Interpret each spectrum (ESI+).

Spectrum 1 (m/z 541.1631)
strong (>30%): 541.1594 [C30H25N2O8+ precursor] 523.1500 [C30H23N2O7+ (H2O lost)] 505.1396 [C30H21N2O6+ (2 H2O lost)]
medium (5-30%): 524.1436 522.1186 506.1359 499.0657
weak (<5%): 525.1061 481.1153 477.1444
Result: Ion formula probably C30H25N2O8+. Confidence 0.69. Observed at 6.1 min.

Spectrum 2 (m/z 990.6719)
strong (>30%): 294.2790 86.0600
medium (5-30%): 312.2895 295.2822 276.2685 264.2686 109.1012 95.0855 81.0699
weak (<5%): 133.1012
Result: Fragments with one fitting formula: 109.1012 C8H13+, 95.0855 C7H11+, 86.0600 C4H8NO+, 81.0699 C6H9+. Formula: undetermined. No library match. Observed at 6.1 min.

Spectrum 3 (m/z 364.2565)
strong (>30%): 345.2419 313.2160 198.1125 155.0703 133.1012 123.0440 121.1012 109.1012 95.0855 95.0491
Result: Ion formula probably C22H35O4+. What was isolated is the M+1 isotope of that ion. Confidence 0.70. Observed at 6.1 min.

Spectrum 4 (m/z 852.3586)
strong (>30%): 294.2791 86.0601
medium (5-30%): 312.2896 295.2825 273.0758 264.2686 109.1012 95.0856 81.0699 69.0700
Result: Fragments with one fitting formula: 109.1012 C8H13+, 95.0856 C7H11+, 86.0601 C4H8NO+, 81.0699 C6H9+, 69.0700 C5H9+. Formula: undetermined. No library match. Observed at 6.1 min.

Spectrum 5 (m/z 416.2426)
strong (>30%): 416.2428 [C24H34NO5+ precursor] 398.2293 271.2057 [C19H27O+] 253.1951 [C19H25+] 188.0554 [C7H10NO5+] 173.1325 [C13H17+] 157.1012 [C12H13+] 58.0654 [C3H8N+]
medium (5-30%): 272.2091 119.0855 [C9H11+]
Result: C24H34NO5+; most likely C24H33NO5 as [M+H]+. No structure assigned. A better scan would help confirm this. Confidence 0.75. Observed at 6.1 min.

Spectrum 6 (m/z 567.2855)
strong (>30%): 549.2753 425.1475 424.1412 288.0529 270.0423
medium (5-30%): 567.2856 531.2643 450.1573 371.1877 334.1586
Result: Precursor loses H2O to 549.2753, 2 H2O to 531.2643. Tentative formulas, best first: C27H43N4O7S+ 0.12. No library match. Observed at 6.1 min.

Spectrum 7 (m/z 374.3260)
strong (>30%): 356.3157 [C21H42NO3+ (H2O lost)] 116.0706 [C5H10NO2+]
medium (5-30%): 374.3260 [C21H44NO4+ precursor] 357.3193 338.3052 [C21H40NO2+ (2 H2O lost)] 320.2950 [C21H38NO+ (3 H2O lost)] 100.0757 [C5H10NO+] 98.0601 [C5H8NO+] 74.0600 [C3H8NO+] 70.0652 [C4H8N+]
Result: A weak lead: Cer 21:0;O3, C21H43NO4, [M+H]+. Confidence 0.65. Observed at 6.2 min.

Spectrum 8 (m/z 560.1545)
strong (>30%): 560.1546 [C30H26NO10+ precursor] 542.1448 [C30H24NO9+ (H2O lost)] 524.1340 [C30H22NO8+ (2 H2O lost)] 191.0703 [C11H11O3+]
medium (5-30%): 543.1485 509.1103 [C29H19NO8+•] 496.1390 [C29H22NO7+ (CH2O2 + H2O lost)] 324.0866 [C18H14NO5+] 282.0760 [C16H12NO4+] 219.0652 [C12H11O4+]
Result: [M+H]+ of C30H25NO10; a weak lead is COc1cc(O)c2c(c1)C1=CC3=Nc4cc(C)c(-c5cc(OC)cc(O)c5C(=O)O)cc4OC3(O)CC1(C)OC2=O or something close to it. Confidence 0.52. Observed at 6.2 min.
Structure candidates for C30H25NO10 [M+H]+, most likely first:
COc1cc(O)c2c(c1)C1=CC3=Nc4cc(C)c(-c5cc(OC)cc(O)c5C(=O)O)cc4OC3(O)CC1(C)OC2=O: 0.41
none of these: 0.59

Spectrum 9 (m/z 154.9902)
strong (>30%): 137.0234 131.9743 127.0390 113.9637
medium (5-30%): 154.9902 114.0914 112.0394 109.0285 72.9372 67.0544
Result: Probably not a sample metabolite as such: iron adduct ion, FeC4H7N2O+. A better scan would help confirm this. Confidence 0.91. Observed at 6.2 min.

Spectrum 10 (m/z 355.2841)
strong (>30%): 338.1385 337.2737 [C21H37O3+ (H2O lost)] 263.2371 [C18H31O+ (C3H8O3 lost)] 245.2265 [C18H29+] 123.1168 [C9H15+] 121.1012 [C9H13+] 109.1013 [C8H13+] 95.0856 [C7H11+] 81.0699 [C6H9+] 67.0544 [C5H7+]
Result: C21H39O4+; most likely C21H38O4 as [M+H]+. No structure assigned. Confidence 0.97. Observed at 6.2 min.

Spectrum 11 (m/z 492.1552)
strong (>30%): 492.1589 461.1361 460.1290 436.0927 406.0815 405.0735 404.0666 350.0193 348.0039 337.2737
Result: Precursor loses CH4O to 460.1290, C4H8 to 436.0927. Tentative formulas, best first: C20H32NO9P2+ 0.39. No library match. Observed at 6.2 min.

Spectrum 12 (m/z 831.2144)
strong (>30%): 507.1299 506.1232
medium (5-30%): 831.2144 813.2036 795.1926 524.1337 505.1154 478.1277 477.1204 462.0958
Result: Precursor loses H2O to 813.2036, 2 H2O to 795.1926. Formula: undetermined. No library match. Observed at 6.2 min.

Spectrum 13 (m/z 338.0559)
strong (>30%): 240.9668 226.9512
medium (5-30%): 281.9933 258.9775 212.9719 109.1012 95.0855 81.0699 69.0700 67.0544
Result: Reads as inorganic or metal-containing ion. A better scan would help confirm this. Confidence 0.78. Observed at 6.2 min.

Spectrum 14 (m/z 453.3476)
strong (>30%): 175.1230 [C11H15N2+]
medium (5-30%): 313.2736 282.2790 [C18H36NO+] 279.2318 [C18H31O2+] 176.1264 109.1012 [C8H13+] 95.0855 [C7H11+] 81.0699 [C6H9+] 67.0543 [C5H7+]
weak (<5%): 123.1168 [C9H15+]
Result: Ion formula probably C29H45N2O2+. Confidence 0.82. Observed at 6.2 min.

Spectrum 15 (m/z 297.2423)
strong (>30%): 279.2320 [C18H31O2+ (H2O lost)] 123.1168 [C9H15+] 109.1012 [C8H13+] 95.0856 [C7H11+] 81.0699 [C6H9+] 67.0544 [C5H7+]
medium (5-30%): 121.1012 [C9H13+] 99.0805 [C6H11O+] 85.0648 [C5H9O+] 83.0855 [C6H11+]
Result: A weak lead: FA 18:1;O2, C18H34O4, [M+H-H2O]+. Confidence 0.55. Observed at 6.3 min.

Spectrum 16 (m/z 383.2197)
strong (>30%): 383.2189 [C22H32NaO4+ precursor]
medium (5-30%): 229.1565 [C14H22NaO+] 177.0523 [C8H10NaO3+]
weak (<5%): 366.2997 365.2492 336.2899 191.1069 [C12H15O2+] 188.0555 95.0856 [C7H11+] 81.0700 [C6H9+]
Result: Ion formula probably C22H32NaO4+. Confidence 0.83. Observed at 6.3 min.

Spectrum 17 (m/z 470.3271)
strong (>30%): 429.2994 [C27H41O4+ (C2H3N lost)] 97.0648 [C6H9O+]
medium (5-30%): 430.3028 411.2890 [C27H39O3+ (C2H5NO lost)] 393.2786 [C27H37O2+ (C2H7NO2 lost)] 353.2472 [C24H33O2+] 269.1899 [C19H25O+] 173.1324 [C13H17+] 109.0648 [C7H9O+]
weak (<5%): 113.0597
Result: Ion formula probably C29H44NO4+. Another ion of the same compound would help confirm this. Confidence 0.88. Observed at 6.3 min.

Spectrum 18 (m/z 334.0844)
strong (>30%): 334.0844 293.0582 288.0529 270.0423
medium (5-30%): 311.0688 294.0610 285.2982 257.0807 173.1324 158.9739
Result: Formula: undetermined. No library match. Observed at 6.3 min.

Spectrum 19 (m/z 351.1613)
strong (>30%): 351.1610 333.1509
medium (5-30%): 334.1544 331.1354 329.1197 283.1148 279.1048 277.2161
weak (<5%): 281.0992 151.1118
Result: Precursor loses H2O to 333.1509. Tentative formulas, best first: C19H27O4S+ 0.10; C13H28N4O3PS+ 0.09. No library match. Observed at 6.3 min.

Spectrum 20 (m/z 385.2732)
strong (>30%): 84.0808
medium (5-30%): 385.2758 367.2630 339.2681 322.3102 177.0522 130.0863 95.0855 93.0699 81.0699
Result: Precursor loses H2O to 367.2630, CH2O2 to 339.2681. Fragments with one fitting formula: 130.0863 C6H12NO2+, 95.0855 C7H11+, 93.0699 C7H9+, 84.0808 C5H10N+, 81.0699 C6H9+. Possible markers: 84.0808 (lysine or pipecolate immonium). Formula: undetermined. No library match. Observed at 6.3 min.

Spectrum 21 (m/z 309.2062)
strong (>30%): 193.1224 [C12H17O2+]
medium (5-30%): 230.9824 226.9513 212.9718 194.1257 98.0600 71.0856 [C5H11+]
weak (<5%): 291.1957 [C18H27O3+ (H2O lost)] 99.0804 [C6H11O+] 81.0699 [C6H9+]
Result: C18H29O4+; most likely C18H28O4 as [M+H]+. No structure assigned. Confidence 0.83. Observed at 6.3 min.

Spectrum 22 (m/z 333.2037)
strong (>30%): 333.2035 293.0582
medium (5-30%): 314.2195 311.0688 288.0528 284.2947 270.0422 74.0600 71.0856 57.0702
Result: Ion formula probably C18H30NaO4+. A better scan would help confirm this. Observed at 6.4 min.

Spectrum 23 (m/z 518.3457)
strong (>30%): 518.3469 [C28H49NNaO6+ precursor] 321.2399 [C18H34NaO3+] 220.0945 [C10H15NNaO3+]
medium (5-30%): 339.2886 [C21H39O3+] 265.2527 [C18H33O+] 237.0135 221.0978 69.0700 [C5H9+]
weak (<5%): 322.2432 95.0856
Result: Ion formula probably C28H49NNaO6+. Confidence 0.63. Observed at 6.4 min.

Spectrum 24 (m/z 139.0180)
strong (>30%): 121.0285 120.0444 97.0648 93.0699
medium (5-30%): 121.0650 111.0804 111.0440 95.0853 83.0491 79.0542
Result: Probably not a sample metabolite as such: calcium adduct ion, CaC4H7N2O+. A better scan would help confirm this. Confidence 0.77. Observed at 6.4 min.

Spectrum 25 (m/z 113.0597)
strong (>30%): 113.0597 [C6H9O2+ precursor] 69.0336 [C4H5O+ (C2H4O lost)]
medium (5-30%): 96.0808
weak (<5%): 96.0081 79.0543 70.0652 70.0289 69.0701 [C5H9+ (CO2 lost)] 68.0496 67.0544
Result: [M+H-H2O]+ of C6H10O3; best candidate, uncertain: (Hydroxyethyl)methacrylate, C=C(C)C(=O)OCCO. Confidence 0.67. Observed at 6.4 min.
Structure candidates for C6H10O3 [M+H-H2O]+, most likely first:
(Hydroxyethyl)methacrylate, C=C(C)C(=O)OCCO: 0.67
none of these: 0.33

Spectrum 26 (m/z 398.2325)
strong (>30%): 188.0554 152.0342 [C7H6NO3+]
medium (5-30%): 398.2340 [C24H32NO4+ precursor] 296.2948 229.1951 [C17H25+] 201.1638 [C15H21+] 173.1325 [C13H17+] 170.0448 [C7H8NO4+] 102.0550 [C4H8NO2+] 84.0444 [C4H6NO+]
Result: C24H32NO4+; most likely C24H31NO4 as [M+H]+. No structure assigned. Class: Pyrrolines. Confidence 0.93. Observed at 6.4 min.
Structure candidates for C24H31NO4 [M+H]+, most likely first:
Altercrasin E, CC=CC1C=C2C=CC3CC(C)CCC3C2(C)C(=O)C12C(=O)NC(C(C)O)C2=O: 0.15
CC=CC=CC1C=CC2CC(C)C=CC2C1(C)C(O)=C1C(=O)NC(C(C)O)C1=O (in silico): 0.10
none of these: 0.75

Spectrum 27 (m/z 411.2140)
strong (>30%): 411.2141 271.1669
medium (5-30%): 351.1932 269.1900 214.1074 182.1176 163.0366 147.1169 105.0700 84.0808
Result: Precursor loses C2H4O2 to 351.1932. Fragments with one fitting formula: 147.1169 C11H15+, 105.0700 C8H9+, 84.0808 C5H10N+. Possible markers: 84.0808 (lysine or pipecolate immonium). Formula: undetermined. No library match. Observed at 6.4 min.

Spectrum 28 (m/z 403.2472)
strong (>30%): 343.2266 [C22H31O3+ (C2H4O2 lost)] 311.2733 189.1638 [C14H21+] 187.1481 [C14H19+] 155.0704 [C8H11O3+] 147.1168 [C11H15+] 123.0441 [C7H7O2+] 109.1012 [C8H13+] 95.0492 [C6H7O+] 81.0699 [C6H9+]
Result: C24H35O5+; most likely C24H34O5 as [M+H]+. No structure assigned. Confidence 0.79. Observed at 6.4 min.

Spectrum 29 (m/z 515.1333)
strong (>30%): 515.1336 [C29H23O9+ precursor]
medium (5-30%): 473.1227 [C27H21O8+ (C2H2O lost)] 456.1193 [C27H20O7+•] 455.1122 [C27H19O7+ (C2H4O2 lost)] 445.1282 [C26H21O7+ (C3H2O2 lost)] 431.1116 [C25H19O7+ (C4H4O2 lost)] 430.1042 [C25H18O7+•] 427.1175 [C26H19O6+ (C3H4O3 lost)] 200.1645 186.1490
Result: Ion formula probably C29H23O9+. Confidence 0.83. Observed at 6.4 min.
Structure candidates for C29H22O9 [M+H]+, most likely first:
alternamgin, COc1cc(O)c2c(c1)C13Oc4c(O)cc(C)c5c4c1c(c1c(O)cc(OC)cc15)C(=O)CC3(C)OC2=O: 0.07
COC(=O)COc1ccccc1C1CC(=O)Oc2ccc3c(c21)OC(=Cc1ccc2c(c1)OCCO2)C3=O: 0.04
none of these: 0.89

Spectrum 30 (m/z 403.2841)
strong (>30%): 311.2732 [C23H35+ (C2H4O4 lost)]
medium (5-30%): 329.2838 [C23H37O+ (C2H2O3 lost)] 312.2766 201.1638 [C15H21+] 149.1325 [C11H17+] 135.1168 [C10H15+] 109.1012 [C8H13+] 107.0855 [C8H11+] 95.0855 [C7H11+] 81.0699 [C6H9+]
Result: C25H39O4+; most likely C25H38O4 as [M+H]+. No structure assigned. Confidence 0.81. Observed at 6.4 min.

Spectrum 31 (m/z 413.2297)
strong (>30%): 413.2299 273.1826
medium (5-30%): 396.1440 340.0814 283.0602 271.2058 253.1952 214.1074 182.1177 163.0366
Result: C23H34NaO5+; most likely C23H34O5 as [M+Na]+. No structure assigned. Observed at 6.5 min.

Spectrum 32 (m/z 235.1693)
strong (>30%): 235.1692 [C15H23O2+ precursor]
medium (5-30%): 179.1067 [C11H15O2+ (*c1cc(C=O)cc(C(C)(C)C)c1O)] 57.0702 [C4H9+ (*C(C)(C)C)]
weak (<5%): 217.0858 191.0702 189.0911 180.1100 123.0441 [C7H7O2+]
Result: Likely 3,5-Ditert-butyl-4-hydroxybenzaldehyde, CC(C)(C)c1cc(C=O)cc(C(C)(C)C)c1O (C15H22O2, [M+H]+). Confidence 0.88. Observed at 6.5 min.
Structure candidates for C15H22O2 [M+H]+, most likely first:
3,5-Ditert-butyl-4-hydroxybenzaldehyde, CC(C)(C)c1cc(C=O)cc(C(C)(C)C)c1O: 0.88
3,5-Di-tert-butylsalicylaldehyde, CC(C)(C)c1cc(C=O)c(O)c(C(C)(C)C)c1: 0.06
none of these: 0.06

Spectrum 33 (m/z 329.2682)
strong (>30%): 311.2744 279.2318 [C18H31O2+ (CH6O2 lost)] 149.1325 [C11H17+] 147.1168 [C11H15+] 109.1012 [C8H13+] 107.0855 [C8H11+] 95.0855 [C7H11+] 81.0699 [C6H9+] 74.0601 67.0544 [C5H7+]
Result: A weak lead: FA 19:1;O2, C19H36O4, [M+H]+. Confidence 0.51. Observed at 6.5 min.

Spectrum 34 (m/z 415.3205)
strong (>30%): 415.3202 [C27H43O3+ precursor] 397.3103 [C27H41O2+ (H2O lost)] 312.1704 273.2214 [C19H29O+] 271.2059 [C19H27O+] 159.1168 [C12H15+] 109.0649 [C7H9O+] 97.0648 [C6H9O+] 69.0700 [C5H9+] 58.0654
Result: C27H43O3+; most likely C27H42O3 as [M+H]+. No structure assigned. Confidence 0.84. Observed at 6.5 min.
Structure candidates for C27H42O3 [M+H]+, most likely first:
Smilagenone, CC1CCC2(OC1)OC1CC3C4CCC5CC(=O)CCC5(C)C4CCC3(C)C1C2C: 0.10
none of these: 0.90

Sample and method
Organism: Alternaria
MS platform: Q Exactive
This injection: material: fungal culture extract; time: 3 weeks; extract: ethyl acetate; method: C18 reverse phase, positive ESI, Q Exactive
Study: Chemical and Genetic Fungal Diversity
Accession: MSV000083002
